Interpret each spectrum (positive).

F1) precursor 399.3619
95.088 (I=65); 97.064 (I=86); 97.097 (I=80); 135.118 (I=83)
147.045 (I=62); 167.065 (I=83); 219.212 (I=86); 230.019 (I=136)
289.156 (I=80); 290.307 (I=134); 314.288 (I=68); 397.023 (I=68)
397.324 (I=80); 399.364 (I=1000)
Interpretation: Composition C28H47O+; not identified further. This scan alone may not settle the call. Retention 9.6 min.

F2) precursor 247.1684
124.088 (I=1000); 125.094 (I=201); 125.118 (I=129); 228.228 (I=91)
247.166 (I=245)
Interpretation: Tentative composition C16H23O2+. Retention 9.6 min.

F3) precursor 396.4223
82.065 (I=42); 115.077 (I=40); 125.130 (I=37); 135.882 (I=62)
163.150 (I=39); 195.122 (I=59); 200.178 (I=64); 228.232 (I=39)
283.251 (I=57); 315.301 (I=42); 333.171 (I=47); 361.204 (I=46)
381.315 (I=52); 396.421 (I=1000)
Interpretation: Tentative composition C26H54NO+. This scan alone may not settle the call. Retention 9.4 min.

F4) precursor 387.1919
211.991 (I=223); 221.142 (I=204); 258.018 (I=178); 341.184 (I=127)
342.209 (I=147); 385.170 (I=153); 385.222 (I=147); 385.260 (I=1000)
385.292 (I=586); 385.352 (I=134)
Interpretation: Tentative composition C21H27N2O5+. This scan alone may not settle the call. Retention 10.4 min.

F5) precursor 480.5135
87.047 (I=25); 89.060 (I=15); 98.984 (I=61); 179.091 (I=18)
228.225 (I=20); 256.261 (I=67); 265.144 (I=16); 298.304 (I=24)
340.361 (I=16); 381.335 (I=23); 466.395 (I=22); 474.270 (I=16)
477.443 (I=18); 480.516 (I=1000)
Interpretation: Tentative composition C32H66NO+. This scan alone may not settle the call. Retention 9.5 min.

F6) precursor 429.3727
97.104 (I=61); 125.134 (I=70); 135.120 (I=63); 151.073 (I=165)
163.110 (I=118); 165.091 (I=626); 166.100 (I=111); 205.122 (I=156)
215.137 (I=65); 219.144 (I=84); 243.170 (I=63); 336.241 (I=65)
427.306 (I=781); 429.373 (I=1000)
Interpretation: Composition C29H49O2+; not identified further. Retention 9.7 min.

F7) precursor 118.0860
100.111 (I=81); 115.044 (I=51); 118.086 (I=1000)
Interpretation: Tentative composition C5H12NO2+. This scan alone may not settle the call. Retention 9.6 min.

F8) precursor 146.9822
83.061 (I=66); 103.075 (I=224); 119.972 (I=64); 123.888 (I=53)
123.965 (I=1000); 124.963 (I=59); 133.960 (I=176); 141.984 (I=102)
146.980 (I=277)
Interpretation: Reads as inorganic or metal-containing ion. Retention 10.2 min.

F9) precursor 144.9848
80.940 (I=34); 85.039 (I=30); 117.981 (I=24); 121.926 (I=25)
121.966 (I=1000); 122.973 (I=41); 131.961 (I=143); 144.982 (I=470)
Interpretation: Reads as inorganic or metal-containing ion. This scan alone may not settle the call. Retention 9.9 min.

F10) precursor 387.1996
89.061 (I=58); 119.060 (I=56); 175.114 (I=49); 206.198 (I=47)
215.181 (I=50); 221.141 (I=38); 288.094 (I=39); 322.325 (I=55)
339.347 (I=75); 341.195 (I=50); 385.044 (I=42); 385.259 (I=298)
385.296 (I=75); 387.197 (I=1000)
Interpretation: Fragments with one fitting formula: 119.060 C7H7N2+. Retention 9.7 min.

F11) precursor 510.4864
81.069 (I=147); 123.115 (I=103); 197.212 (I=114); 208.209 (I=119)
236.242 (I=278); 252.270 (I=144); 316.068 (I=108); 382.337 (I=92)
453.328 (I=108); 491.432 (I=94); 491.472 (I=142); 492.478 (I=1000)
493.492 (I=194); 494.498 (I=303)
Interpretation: Tentative composition C32H64NO3+. Retention 9.4 min.

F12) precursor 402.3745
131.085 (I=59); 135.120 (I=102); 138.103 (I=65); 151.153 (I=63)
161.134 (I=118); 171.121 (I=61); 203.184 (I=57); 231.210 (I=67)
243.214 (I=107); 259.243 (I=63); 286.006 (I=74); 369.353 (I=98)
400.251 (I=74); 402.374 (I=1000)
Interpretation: Tentative composition C27H48NO+. This scan alone may not settle the call. Retention 9.4 min.

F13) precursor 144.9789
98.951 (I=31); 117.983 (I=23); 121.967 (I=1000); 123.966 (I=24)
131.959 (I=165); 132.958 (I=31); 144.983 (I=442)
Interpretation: Reads as inorganic or metal-containing ion. Retention 10.2 min.

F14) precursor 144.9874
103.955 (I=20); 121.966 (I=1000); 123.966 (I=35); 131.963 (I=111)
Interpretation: Reads as inorganic or metal-containing ion. Retention 10.5 min.

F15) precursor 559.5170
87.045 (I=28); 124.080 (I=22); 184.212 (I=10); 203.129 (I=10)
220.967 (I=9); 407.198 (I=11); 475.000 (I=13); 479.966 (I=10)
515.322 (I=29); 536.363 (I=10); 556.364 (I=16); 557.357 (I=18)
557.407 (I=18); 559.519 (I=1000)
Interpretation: Tentative composition C34H68N2NaO2+. Another ion of the same compound would help confirm this. Retention 10.4 min.

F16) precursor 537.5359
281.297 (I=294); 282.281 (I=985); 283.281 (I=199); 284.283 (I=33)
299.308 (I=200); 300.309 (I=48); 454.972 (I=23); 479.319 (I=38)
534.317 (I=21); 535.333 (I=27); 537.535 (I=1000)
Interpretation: Composition C34H69N2O2+; not identified further. This scan alone may not settle the call. Retention 10.4 min.

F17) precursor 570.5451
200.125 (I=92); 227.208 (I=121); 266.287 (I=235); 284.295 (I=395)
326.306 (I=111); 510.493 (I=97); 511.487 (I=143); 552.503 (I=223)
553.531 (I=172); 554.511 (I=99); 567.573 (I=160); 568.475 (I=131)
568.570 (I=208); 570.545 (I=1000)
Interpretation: Tentative composition C35H72NO4+. Retention 9.7 min.

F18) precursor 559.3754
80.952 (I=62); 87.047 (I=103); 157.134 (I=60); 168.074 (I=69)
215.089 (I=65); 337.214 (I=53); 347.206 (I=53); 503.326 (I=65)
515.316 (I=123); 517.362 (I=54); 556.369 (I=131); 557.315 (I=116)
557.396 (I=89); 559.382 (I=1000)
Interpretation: Precursor loses C2H2O to 517.362. Fragments with one fitting formula: 157.134 C8H17N2O+. Retention 10.3 min.

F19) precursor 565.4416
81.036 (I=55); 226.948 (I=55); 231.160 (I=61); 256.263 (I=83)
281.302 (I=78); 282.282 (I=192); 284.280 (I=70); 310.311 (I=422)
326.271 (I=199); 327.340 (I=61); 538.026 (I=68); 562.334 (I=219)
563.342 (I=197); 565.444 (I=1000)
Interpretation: Tentative composition C32H62NaO6+. Another ion of the same compound would help confirm this. Retention 9.7 min.

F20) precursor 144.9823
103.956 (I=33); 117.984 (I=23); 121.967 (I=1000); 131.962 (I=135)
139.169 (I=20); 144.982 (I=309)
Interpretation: Reads as inorganic or metal-containing ion. Retention 10.0 min.

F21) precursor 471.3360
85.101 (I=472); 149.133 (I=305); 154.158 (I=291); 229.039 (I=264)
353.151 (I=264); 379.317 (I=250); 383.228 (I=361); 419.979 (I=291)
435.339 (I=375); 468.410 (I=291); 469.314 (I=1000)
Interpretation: Fragments with one fitting formula: 154.158 C10H20N+, 149.133 C11H17+, 85.101 C6H13+. Retention 9.7 min.

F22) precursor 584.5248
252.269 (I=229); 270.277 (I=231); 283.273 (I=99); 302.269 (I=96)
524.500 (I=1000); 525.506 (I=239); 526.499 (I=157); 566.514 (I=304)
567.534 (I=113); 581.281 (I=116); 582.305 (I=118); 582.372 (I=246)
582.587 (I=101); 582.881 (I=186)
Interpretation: Tentative composition C35H70NO5+. Retention 9.8 min.
Peaks: 252.269: C17H34N+; 270.277: C17H36NO+; 302.269: C17H36NO3+; 524.500: C33H66NO3+; 566.514: C35H68NO4+

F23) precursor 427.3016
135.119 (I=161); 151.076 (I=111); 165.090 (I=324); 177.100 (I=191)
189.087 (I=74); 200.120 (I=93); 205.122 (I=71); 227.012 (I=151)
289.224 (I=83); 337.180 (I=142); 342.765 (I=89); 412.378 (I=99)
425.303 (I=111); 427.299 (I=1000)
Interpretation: Fragments with one fitting formula: 151.076 C9H11O2+. Retention 9.5 min.

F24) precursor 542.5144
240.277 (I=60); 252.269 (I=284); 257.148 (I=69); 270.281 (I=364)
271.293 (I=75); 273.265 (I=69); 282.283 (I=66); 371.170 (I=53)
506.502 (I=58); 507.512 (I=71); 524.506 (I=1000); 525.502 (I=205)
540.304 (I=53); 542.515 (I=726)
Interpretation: Likely formula C33H67NO4 ([M+H]+, ion C33H68NO4+). Retention 9.4 min.
Peaks: 252.269: C17H34N+; 524.506: C33H66NO3+; 542.515: precursor

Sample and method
Organism or sample type: Homo sapiens
Instrument: maXis impact HD
Extract: 90% ethanol-water
Material: stool (fecal swab)
Method: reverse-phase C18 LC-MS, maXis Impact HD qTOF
Study: American Gut Phase 1 - Metabolomics
